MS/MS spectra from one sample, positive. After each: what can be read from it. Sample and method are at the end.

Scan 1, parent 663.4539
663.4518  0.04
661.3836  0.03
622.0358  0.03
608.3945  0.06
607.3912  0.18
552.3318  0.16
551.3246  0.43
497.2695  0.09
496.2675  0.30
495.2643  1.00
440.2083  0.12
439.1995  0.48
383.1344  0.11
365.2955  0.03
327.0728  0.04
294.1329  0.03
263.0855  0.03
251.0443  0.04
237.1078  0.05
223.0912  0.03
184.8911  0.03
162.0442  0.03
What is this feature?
Ion formula C42H64O4P+; adduct and structure open. A better scan would help confirm this. Elutes at 10.3 min.

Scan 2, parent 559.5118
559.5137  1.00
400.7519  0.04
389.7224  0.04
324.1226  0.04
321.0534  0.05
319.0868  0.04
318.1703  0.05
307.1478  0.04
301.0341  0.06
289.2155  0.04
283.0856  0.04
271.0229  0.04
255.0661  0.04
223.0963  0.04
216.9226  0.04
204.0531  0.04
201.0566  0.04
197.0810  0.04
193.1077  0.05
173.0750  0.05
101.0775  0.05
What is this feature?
Tentative composition C34H68N2NaO2+. Another ion of the same compound would help confirm this. Elutes at 10.3 min.

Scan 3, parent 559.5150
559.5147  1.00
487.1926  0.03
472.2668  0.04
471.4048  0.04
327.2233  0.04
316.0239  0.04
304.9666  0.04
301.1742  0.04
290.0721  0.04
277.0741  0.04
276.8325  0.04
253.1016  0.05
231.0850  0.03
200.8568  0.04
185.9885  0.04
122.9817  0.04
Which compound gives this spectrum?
Tentative composition C34H68N2NaO2+. Another ion of the same compound would help confirm this. Elutes at 10.3 min.

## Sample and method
MS platform: maXis
Run type: blank
Dataset: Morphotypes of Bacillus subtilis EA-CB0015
